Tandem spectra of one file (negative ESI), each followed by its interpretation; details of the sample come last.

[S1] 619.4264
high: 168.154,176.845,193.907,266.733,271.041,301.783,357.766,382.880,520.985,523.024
Tentative composition C36H59O8-. A better scan would help confirm this. Some main peaks are unassigned, so the spectrum may be mixed. tR 191 s. Collision energy 20.

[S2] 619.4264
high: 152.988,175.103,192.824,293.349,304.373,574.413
Tentative composition C36H59O8-. A better scan would help confirm this. Some main peaks are unassigned, so the spectrum may be mixed. tR 191 s. Collision energy 20.

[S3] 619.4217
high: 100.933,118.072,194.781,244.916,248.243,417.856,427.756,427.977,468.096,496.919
Tentative composition C36H59O8-. A better scan would help confirm this. Some main peaks are unassigned, so the spectrum may be mixed. tR 192 s. Collision energy 20.

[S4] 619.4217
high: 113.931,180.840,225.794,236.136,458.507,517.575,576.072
Tentative composition C36H59O8-. A better scan would help confirm this. Some main peaks are unassigned, so the spectrum may be mixed. tR 192 s. Collision energy 20.

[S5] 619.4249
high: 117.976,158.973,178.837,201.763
Tentative composition C36H59O8-. A better scan would help confirm this. Some main peaks are unassigned, so the spectrum may be mixed. tR 192 s. Collision energy 20.

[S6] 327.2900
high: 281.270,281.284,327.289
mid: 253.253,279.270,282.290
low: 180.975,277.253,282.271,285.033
Mass differences fit CH2O2 to 281.284. Composition C20H39O3-; not identified further. Likely class: Fatty Acyls. A better scan would help confirm this. Estimated probability 0.98. tR 192 s. Collision energy 20.

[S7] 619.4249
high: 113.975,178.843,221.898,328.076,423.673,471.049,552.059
Tentative composition C36H59O8-. A better scan would help confirm this. Some main peaks are unassigned, so the spectrum may be mixed. tR 193 s. Collision energy 20.

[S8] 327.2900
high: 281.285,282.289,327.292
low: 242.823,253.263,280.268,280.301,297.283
Mass differences fit CH2O2 to 281.285. Composition C20H39O3-; not identified further. A better scan would help confirm this. Estimated probability 0.98. tR 193 s. Collision energy 20.

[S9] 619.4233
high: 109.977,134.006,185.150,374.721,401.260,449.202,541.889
Tentative composition C36H59O8-. A better scan would help confirm this. Some main peaks are unassigned, so the spectrum may be mixed. tR 193 s. Collision energy 20.

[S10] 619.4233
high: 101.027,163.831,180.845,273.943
C36H59O8-; most likely C36H60O8 as [M-H]-. No structure assigned. Some main peaks are unassigned, so the spectrum may be mixed. tR 193 s. Collision energy 20.

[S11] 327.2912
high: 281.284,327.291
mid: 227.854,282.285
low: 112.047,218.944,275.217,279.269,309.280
Composition C20H39O3-; not identified further. A better scan would help confirm this. Estimated probability 0.98. tR 194 s. Collision energy 20.

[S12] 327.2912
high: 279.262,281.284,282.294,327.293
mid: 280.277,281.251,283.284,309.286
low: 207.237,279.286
Mass differences fit CH2O2 to 281.284. Composition C20H39O3-; not identified further. A better scan would help confirm this. Estimated probability 0.98. tR 194 s. Collision energy 20.

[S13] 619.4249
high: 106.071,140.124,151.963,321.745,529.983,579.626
Tentative composition C36H59O8-. A better scan would help confirm this. Some main peaks are unassigned, so the spectrum may be mixed. tR 200 s. Collision energy 20.

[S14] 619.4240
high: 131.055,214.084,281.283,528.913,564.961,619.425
Tentative composition C36H59O8-. A better scan would help confirm this. tR 201 s. Collision energy 20.

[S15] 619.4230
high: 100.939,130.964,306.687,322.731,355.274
Tentative composition C36H59O8-. A better scan would help confirm this. Some main peaks are unassigned, so the spectrum may be mixed. tR 201 s. Collision energy 20.

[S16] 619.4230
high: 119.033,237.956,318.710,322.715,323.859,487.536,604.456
Tentative composition C36H59O8-. Some main peaks are unassigned, so the spectrum may be mixed. tR 201 s. Collision energy 20.

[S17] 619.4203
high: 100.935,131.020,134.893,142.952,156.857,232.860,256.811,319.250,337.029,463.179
Tentative composition C36H59O8-. A better scan would help confirm this. Some main peaks are unassigned, so the spectrum may be mixed. tR 202 s. Collision energy 20.

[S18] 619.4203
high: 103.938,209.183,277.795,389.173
Tentative composition C36H59O8-. A better scan would help confirm this. Some main peaks are unassigned, so the spectrum may be mixed. tR 202 s. Collision energy 20.

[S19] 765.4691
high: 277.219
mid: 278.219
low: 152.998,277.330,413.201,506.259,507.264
Tentative composition C42H70O10P-. Another ion of the same compound would help confirm this. Estimated probability 0.56. tR 203 s. Collision energy 20.

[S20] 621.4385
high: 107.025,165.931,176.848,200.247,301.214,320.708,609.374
Tentative composition C36H61O8-. A better scan would help confirm this. Some main peaks are unassigned, so the spectrum may be mixed. tR 204 s. Collision energy 20.

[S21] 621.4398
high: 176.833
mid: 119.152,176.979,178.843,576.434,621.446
Tentative composition C36H61O8-. Some main peaks are unassigned, so the spectrum may be mixed. tR 204 s. Collision energy 20.

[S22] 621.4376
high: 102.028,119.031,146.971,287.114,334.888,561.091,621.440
Tentative composition C36H61O8-. Some main peaks are unassigned, so the spectrum may be mixed. tR 206 s. Collision energy 20.

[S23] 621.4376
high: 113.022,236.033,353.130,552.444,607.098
Tentative composition C36H61O8-. Some main peaks are unassigned, so the spectrum may be mixed. tR 206 s. Collision energy 20.

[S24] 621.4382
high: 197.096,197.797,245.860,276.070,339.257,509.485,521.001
Tentative composition C36H61O8-. A better scan would help confirm this. Some main peaks are unassigned, so the spectrum may be mixed. tR 207 s. Collision energy 20.

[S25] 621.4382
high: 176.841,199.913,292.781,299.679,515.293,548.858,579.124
Tentative composition C36H61O8-. Some main peaks are unassigned, so the spectrum may be mixed. tR 207 s. Collision energy 20.

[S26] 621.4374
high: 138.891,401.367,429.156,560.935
Tentative composition C36H61O8-. Some main peaks are unassigned, so the spectrum may be mixed. tR 208 s. Collision energy 20.

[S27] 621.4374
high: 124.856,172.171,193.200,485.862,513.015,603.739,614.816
Tentative composition C36H61O8-. Some main peaks are unassigned, so the spectrum may be mixed. tR 209 s. Collision energy 20.

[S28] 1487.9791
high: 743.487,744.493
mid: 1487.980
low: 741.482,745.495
Composition C80H145O20P2-; not identified further. Another ion of the same compound would help confirm this. Some main peaks are unassigned, so the spectrum may be mixed. tR 222 s. Collision energy 20.

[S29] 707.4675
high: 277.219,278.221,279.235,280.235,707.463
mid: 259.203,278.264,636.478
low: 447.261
Tentative composition C40H68O8P-. The call may need more than this one scan. Estimated probability 0.74. tR 222 s. Collision energy 20.
Possible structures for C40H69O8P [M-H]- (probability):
10% CCCCCC=CCC=CCC=CCCCCC(=O)OCC(COP(=O)(O)OC)OC(=O)CCCCCCCC=CCC=CCCCCC (in silico)
90% something else

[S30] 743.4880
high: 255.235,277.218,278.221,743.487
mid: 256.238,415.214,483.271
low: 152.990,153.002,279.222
Composition C40H72O10P-; not identified further. A better scan would help confirm this. tR 223 s. Collision energy 20.

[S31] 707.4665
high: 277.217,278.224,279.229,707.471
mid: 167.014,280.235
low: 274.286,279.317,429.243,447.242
Tentative composition C40H68O8P-. The call may need more than this one scan. Estimated probability 0.77. tR 224 s. Collision energy 20.
Possible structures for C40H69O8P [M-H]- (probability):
11% CCCCCC=CCC=CCC=CCCCCC(=O)OCC(COP(=O)(O)OC)OC(=O)CCCCCCCC=CCC=CCCCCC (in silico)
89% something else

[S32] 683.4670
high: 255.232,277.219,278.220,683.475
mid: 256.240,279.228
Composition C38H68O8P-; not identified further. A better scan would help confirm this. tR 232 s. Collision energy 20.

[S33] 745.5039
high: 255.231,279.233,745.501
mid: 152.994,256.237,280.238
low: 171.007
Tentative composition C40H74O10P-. tR 232 s. Collision energy 20.

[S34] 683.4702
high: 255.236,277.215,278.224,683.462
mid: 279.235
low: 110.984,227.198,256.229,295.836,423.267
Composition C38H68O8P-; not identified further. A better scan would help confirm this. tR 233 s. Collision energy 20.

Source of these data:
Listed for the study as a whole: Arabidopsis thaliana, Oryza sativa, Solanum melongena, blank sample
Instrument: Waters XEVO-G2QTOF
Dataset: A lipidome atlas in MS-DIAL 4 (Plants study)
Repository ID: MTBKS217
